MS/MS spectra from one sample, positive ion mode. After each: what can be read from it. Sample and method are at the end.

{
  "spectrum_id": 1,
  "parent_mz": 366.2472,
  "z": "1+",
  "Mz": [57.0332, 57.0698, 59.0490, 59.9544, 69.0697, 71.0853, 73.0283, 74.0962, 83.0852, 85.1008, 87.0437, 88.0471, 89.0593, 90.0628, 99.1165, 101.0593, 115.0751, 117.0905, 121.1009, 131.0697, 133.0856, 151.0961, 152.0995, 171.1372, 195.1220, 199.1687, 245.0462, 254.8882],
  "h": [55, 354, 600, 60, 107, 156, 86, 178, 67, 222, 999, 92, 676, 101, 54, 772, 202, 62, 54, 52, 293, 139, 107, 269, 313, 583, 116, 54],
  "annotation": ["C3H5O+", "C4H9+", "C3H7O+", "", "C5H9+", "C5H11+", "C3H5O2+", "", "C6H11+", "C6H13+", "C4H7O2+", "", "C4H9O2+", "", "C7H15+", "C5H9O2+", "C6H11O2+", "C6H13O2+", "C9H13+", "C6H11O3+", "C6H13O3+", "C6H15O4+", "", "C10H19O2+", "C8H19O5+", "C12H23O2+", "", ""]
}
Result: Tentative composition C17H36NO7+. Observed at 22.3 min.

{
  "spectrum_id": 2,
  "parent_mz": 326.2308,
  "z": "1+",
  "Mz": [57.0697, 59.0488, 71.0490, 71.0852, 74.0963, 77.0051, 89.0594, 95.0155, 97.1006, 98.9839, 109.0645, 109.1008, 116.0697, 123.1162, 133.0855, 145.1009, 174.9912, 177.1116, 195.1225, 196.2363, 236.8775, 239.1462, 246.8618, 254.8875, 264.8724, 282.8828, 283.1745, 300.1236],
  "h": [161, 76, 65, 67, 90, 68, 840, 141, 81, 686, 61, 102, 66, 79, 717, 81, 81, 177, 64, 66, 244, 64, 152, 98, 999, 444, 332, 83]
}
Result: Tentative composition C18H32NO4+. Some main peaks are unassigned, so the spectrum may be mixed. Observed at 22.4 min.

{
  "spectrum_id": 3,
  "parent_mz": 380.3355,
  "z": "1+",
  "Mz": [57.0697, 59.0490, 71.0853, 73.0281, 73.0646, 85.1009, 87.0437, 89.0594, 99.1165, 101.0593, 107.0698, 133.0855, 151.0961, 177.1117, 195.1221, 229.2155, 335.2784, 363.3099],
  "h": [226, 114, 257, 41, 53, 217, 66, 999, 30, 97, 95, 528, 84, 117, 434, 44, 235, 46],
  "annotation": ["C4H9+", "C3H7O+", "C5H11+", "C3H5O2+", "C4H9O+", "C6H13+", "C4H7O2+", "", "", "C5H9O2+", "C4H11O3+", "", "C6H15O4+", "", "C8H19O5+", "", "C18H39O5+ loss of C2H7N", "C20H43O5+ loss of NH3"]
}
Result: Likely 3,6,9,12-Tetraoxatetracosan-1-ol, CCCCCCCCCCCCOCCOCCOCCOCCO or a close isomer (C20H42O5, [M+NH4]+). Likely class: Organooxygen compounds. Observed at 22.6 min.
Ranked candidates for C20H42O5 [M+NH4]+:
3,6,9,12-Tetraoxatetracosan-1-ol, CCCCCCCCCCCCOCCOCCOCCOCCO 78%
2-[2-[2-[2-(5-methylundecoxy)ethoxy]ethoxy]ethoxy]ethanol, CCCCCCC(C)CCCCOCCOCCOCCOCCO 5%
not listed 17%

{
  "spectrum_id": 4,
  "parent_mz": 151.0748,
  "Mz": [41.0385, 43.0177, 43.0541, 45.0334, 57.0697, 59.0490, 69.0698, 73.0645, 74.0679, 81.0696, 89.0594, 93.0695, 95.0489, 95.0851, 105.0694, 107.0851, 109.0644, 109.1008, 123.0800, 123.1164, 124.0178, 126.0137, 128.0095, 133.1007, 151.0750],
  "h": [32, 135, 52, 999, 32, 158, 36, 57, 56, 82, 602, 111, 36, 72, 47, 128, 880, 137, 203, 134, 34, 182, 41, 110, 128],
  "annotation": ["", "C2H3O+", "C3H7+", "C2H5O+", "", "C3H7O+ loss of C6H4O", "", "", "", "C6H9+ loss of C3H2O2", "", "C7H9+ loss of C2H2O2", "", "C7H11+ loss of C2O2", "C8H9+ loss of CH2O2", "C8H11+ loss of CO2", "C7H9O+ loss of C2H2O", "", "C8H11O+ loss of CO", "", "", "", "", "", "C9H11O2+ (precursor)"]
}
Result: Likely formula C9H10O2 ([M+H]+, ion C9H11O2+). Observed at 22.5 min.
Ranked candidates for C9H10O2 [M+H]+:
p-Tolyl acetate, CC(=O)Oc1ccc(C)cc1 4%
Acetoanisole, COc1ccc(C(C)=O)cc1 4%
o-Tolyl acetate, CC(=O)Oc1ccccc1C 4%
not listed 88%

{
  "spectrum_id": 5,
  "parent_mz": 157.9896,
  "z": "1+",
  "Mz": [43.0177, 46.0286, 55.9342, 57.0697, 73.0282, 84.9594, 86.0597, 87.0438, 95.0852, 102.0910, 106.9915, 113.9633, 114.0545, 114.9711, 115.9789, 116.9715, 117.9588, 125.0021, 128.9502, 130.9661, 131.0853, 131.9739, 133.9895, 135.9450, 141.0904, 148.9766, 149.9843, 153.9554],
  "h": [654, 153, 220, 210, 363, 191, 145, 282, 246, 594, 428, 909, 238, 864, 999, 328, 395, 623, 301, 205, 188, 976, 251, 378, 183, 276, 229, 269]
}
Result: Reads as iron adduct ion (FeC4H8NO2+). Observed at 21.8 min.

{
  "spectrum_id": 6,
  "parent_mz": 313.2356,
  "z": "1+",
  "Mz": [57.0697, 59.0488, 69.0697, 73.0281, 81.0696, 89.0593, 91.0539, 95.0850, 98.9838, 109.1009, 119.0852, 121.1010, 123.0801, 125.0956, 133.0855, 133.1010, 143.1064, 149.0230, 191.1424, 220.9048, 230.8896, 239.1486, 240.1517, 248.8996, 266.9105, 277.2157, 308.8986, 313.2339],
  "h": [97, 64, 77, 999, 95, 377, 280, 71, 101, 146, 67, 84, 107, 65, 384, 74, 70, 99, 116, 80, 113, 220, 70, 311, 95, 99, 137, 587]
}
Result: Formula candidates: C18H33O4+ (score 0.21, explains 64%). By mass alone: 143.1064 C8H15O2+, 133.0855 C6H13O3+, 125.0956 C8H13O+, 123.0801 C8H11O+, 121.1010 C9H13+, 109.1009 C8H13+, 95.0850 C7H11+, 91.0539 C7H7+, 89.0593 C4H9O2+, 81.0696 C6H9+, 73.0281 C3H5O2+, 69.0697 C5H9+, 59.0488 C3H7O+, 57.0697 C4H9+. Observed at 22.0 min.

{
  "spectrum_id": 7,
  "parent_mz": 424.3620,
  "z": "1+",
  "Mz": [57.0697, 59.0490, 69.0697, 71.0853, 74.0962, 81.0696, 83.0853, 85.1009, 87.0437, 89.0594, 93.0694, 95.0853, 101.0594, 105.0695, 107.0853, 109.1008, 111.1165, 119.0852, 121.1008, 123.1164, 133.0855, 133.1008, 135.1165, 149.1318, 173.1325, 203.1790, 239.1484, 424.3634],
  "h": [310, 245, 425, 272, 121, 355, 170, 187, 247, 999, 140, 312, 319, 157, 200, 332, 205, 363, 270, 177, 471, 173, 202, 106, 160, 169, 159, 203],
  "annotation": ["C4H9+", "C3H7O+", "C5H9+", "C5H11+", "", "C6H9+", "C6H11+", "C6H13+", "C4H7O2+", "", "C7H9+", "C7H11+", "C5H9O2+", "C8H9+", "C8H11+", "C8H13+", "C8H15+", "C9H11+", "C9H13+", "C9H15+", "", "C10H13+", "C10H15+", "C11H17+", "C13H17+", "C15H23+", "C10H23O6+", "C22H50NO6+ (precursor)"]
}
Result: Likely Laureth-5, CCCCCCCCCCCCOCCOCCOCCOCCOCCO or a close isomer (C22H46O6, [M+NH4]+). Observed at 22.5 min.
Ranked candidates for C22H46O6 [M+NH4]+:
Laureth-5, CCCCCCCCCCCCOCCOCCOCCOCCOCCO 26%
CCCCCCC(C)CCCCOCCOCCOCCOCCOCCO 3%
CCCCCCCCC(C)CCOCCOCCOCCOCCOCCO 3%
not listed 68%

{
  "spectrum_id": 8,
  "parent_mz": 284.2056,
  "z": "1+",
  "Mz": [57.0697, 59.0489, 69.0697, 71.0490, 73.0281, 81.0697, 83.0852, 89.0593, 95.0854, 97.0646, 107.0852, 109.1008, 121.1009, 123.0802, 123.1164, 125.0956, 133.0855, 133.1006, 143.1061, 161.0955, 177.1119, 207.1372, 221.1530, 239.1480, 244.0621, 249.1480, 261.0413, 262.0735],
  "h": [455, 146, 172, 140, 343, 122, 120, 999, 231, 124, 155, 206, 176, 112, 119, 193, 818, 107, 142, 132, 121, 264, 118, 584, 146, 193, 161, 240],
  "annotation": ["C4H9+", "C3H7O+", "C5H9+", "C4H7O+", "C3H5O2+", "C6H9+", "C6H11+", "C4H9O2+", "C7H11+", "C6H9O+", "C8H11+", "C8H13+", "C9H13+", "C8H11O+", "C9H15+", "C8H13O+", "C6H13O3+", "C10H13+", "C8H15O2+", "", "", "", "", "C10H23O6+ loss of C2H7N", "", "", "", ""]
}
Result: Tentative composition C12H30NO6+. The call may need more than this one scan. Observed at 22.2 min.
Ranked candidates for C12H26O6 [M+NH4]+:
3,6,9,12,15-Pentaoxaheptadecan-1-ol, CCOCCOCCOCCOCCOCCO 39%
not listed 61%

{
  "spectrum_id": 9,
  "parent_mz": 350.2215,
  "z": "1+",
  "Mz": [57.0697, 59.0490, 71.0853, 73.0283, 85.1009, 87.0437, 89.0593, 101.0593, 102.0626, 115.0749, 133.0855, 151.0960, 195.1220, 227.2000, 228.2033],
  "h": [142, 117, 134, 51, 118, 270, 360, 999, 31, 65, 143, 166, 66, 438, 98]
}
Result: By mass alone: 133.0855 C6H13O3+, 115.0749 C6H11O2+, 101.0593 C5H9O2+, 89.0593 C4H9O2+, 87.0437 C4H7O2+, 85.1009 C6H13+, 73.0283 C3H5O2+, 71.0853 C5H11+, 59.0490 C3H7O+, 57.0697 C4H9+. Observed at 21.9 min.

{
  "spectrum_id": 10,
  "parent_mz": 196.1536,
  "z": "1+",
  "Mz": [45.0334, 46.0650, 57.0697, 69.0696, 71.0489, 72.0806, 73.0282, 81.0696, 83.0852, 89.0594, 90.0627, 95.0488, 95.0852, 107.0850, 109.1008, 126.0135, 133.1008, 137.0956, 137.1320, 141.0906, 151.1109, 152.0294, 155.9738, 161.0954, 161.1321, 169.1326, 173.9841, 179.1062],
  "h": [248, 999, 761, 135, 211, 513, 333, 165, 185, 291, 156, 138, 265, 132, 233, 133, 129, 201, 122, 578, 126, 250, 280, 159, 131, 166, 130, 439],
  "annotation": ["C2H5O+", "", "C4H9+", "C5H9+", "C4H7O+", "", "C3H5O2+", "C6H9+", "C6H11+", "C4H9O2+", "", "C6H7O+", "C7H11+", "C8H11+ loss of H11NO4", "", "", "", "", "", "", "", "", "", "", "", "", "", ""]
}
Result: Tentative composition C8H22NO4+. The call may need more than this one scan. Observed at 22.1 min.

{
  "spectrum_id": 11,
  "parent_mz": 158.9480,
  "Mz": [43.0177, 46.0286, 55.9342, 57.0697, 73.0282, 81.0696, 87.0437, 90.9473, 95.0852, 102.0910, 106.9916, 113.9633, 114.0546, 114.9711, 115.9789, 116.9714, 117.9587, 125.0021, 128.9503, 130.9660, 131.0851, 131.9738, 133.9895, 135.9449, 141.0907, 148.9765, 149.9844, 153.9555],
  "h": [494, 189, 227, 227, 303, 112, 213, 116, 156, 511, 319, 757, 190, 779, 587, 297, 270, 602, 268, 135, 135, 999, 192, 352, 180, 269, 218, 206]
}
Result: Reads as iron adduct ion (FeC2H3N2O3+). Observed at 22.3 min.

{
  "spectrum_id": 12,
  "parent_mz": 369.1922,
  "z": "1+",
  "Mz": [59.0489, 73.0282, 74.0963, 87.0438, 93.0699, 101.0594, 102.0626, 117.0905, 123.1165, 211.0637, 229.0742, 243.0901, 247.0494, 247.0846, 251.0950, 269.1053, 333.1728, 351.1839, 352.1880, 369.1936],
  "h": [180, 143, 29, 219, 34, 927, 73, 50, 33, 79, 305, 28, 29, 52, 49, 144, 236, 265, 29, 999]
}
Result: By mass alone: 117.0905 C6H13O2+, 101.0594 C5H9O2+, 87.0438 C4H7O2+, 73.0282 C3H5O2+, 59.0489 C3H7O+. Observed at 21.9 min.

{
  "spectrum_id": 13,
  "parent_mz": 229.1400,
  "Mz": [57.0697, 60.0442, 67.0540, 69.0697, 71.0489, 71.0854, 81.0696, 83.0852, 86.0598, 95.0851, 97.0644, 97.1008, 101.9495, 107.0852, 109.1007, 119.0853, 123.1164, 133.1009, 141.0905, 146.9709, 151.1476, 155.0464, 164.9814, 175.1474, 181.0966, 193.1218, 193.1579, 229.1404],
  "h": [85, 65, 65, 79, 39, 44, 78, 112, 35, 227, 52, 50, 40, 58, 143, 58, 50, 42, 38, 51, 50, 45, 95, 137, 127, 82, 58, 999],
  "annotation": ["C4H9+", "", "C5H7+", "C5H9+", "C4H7O+", "C5H11+", "C6H9+", "C6H11+", "", "C7H11+", "C6H9O+", "C7H13+", "", "C8H11+", "C8H13+", "C9H11+", "C9H15+", "C10H13+ loss of H9NaO4", "C8H13O2+ loss of C2H9NaO2", "", "", "", "", "", "", "", "", "C10H22NaO4+ (precursor)"]
}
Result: Tentative composition C10H22NaO4+. Another ion of the same compound would help confirm this. Observed at 22.3 min.

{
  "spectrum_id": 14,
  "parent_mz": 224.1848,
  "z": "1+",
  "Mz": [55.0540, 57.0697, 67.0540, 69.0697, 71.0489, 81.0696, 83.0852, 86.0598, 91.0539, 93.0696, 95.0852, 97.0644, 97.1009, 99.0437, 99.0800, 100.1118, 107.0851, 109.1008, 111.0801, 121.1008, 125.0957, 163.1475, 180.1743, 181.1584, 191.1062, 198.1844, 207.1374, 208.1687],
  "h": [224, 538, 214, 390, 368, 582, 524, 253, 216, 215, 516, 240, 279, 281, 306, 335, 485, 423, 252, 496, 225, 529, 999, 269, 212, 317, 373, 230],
  "annotation": ["C4H7+", "C4H9+", "C5H7+", "C5H9+", "C4H7O+", "C6H9+", "C6H11+", "", "C7H7+", "C7H9+", "C7H11+", "C6H9O+", "C7H13+", "C5H7O2+", "C6H11O+", "", "C8H11+", "C8H13+", "C7H11O+", "C9H13+", "C8H13O+ loss of C2H13NO3", "", "", "", "", "", "", ""]
}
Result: Tentative composition C10H26NO4+. Another ion of the same compound would help confirm this. Observed at 21.9 min.

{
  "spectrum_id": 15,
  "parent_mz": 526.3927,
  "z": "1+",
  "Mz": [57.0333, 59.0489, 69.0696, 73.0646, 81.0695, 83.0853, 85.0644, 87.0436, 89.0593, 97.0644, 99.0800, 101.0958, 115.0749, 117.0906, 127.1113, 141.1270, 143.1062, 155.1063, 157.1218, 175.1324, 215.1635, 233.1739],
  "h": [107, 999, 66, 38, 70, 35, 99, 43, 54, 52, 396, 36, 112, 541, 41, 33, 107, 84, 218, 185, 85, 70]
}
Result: Formula candidates: C26H56NO9+ (score 0.71, explains 100%). Top candidate: [M+NH4]+ of C26H52O9. If C26H56NO9+: peaks explained: 233.1739 C12H25O4+, 215.1635 C12H23O3+, 175.1324 C9H19O3+, 157.1218 C9H17O2+, 155.1063 C9H15O2+, 143.1062 C8H15O2+, 127.1113 C8H15O+, 117.0906 C6H13O2+, 115.0749 C6H11O2+, 99.0800 C6H11O+, 97.0644 C6H9O+, 89.0593 C4H9O2+, 87.0436 C4H7O2+, 85.0644 C5H9O+, 81.0695 C6H9+, 69.0696 C5H9+, 59.0489 C3H7O+, 57.0333 C3H5O+. Observed at 22.0 min.

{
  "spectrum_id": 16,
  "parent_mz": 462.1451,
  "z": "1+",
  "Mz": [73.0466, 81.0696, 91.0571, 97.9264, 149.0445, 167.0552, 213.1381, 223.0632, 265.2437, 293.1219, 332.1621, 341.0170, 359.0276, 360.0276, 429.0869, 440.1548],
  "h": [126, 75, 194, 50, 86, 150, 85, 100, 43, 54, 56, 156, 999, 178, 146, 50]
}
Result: Reads as siloxane background ion. Observed at 22.3 min.

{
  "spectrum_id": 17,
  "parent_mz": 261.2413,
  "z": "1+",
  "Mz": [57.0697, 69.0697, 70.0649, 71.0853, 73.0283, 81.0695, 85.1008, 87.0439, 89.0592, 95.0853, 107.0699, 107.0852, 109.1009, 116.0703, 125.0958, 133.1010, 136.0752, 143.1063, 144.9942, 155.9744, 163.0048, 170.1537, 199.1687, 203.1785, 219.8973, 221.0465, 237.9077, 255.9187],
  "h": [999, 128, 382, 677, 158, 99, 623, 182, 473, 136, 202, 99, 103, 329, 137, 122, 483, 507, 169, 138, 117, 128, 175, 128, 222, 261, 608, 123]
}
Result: By mass alone: 107.0699 C4H11O3+, 89.0592 C4H9O2+, 85.1008 C6H13+, 71.0853 C5H11+, 57.0697 C4H9+. Observed at 22.3 min.

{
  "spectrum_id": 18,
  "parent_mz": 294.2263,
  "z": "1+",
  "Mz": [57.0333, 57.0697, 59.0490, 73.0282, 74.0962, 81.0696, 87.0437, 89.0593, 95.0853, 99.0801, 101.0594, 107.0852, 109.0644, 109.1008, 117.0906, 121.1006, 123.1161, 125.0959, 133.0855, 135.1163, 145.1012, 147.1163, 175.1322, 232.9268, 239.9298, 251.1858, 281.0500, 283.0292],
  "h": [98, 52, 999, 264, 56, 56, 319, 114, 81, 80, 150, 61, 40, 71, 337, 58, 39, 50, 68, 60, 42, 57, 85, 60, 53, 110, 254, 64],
  "annotation": ["C3H5O+", "C4H9+", "C3H7O+", "C3H5O2+", "", "C6H9+", "C4H7O2+", "C4H9O2+", "C7H11+", "C6H11O+", "C5H9O2+", "C8H11+", "C7H9O+", "C8H13+", "C6H13O2+", "C9H13+", "", "C8H13O+", "C6H13O3+", "C10H15+", "C11H13+", "C11H15+", "C9H19O3+", "", "", "", "", ""]
}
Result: Likely formula C14H28O5 ([M+NH4]+, ion C14H32NO5+). Observed at 22.4 min.

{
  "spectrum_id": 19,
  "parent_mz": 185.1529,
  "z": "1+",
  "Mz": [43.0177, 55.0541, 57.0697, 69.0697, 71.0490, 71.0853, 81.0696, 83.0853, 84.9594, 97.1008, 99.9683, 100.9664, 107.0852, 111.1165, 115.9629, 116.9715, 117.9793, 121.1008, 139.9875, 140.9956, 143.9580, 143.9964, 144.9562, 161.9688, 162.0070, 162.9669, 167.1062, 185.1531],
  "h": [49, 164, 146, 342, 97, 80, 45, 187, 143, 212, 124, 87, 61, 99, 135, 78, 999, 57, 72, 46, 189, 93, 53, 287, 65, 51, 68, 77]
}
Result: Likely formula C11H20O2 ([M+H]+, ion C11H21O2+). Some main peaks are unassigned, so the spectrum may be mixed. Observed at 22.2 min.

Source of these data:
Organism: Archangium primigenium
Acquired on: Orbitrap Fusion
This injection: method: Orbitrap Fusion
Dataset: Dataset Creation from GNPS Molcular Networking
Tags: Archangium
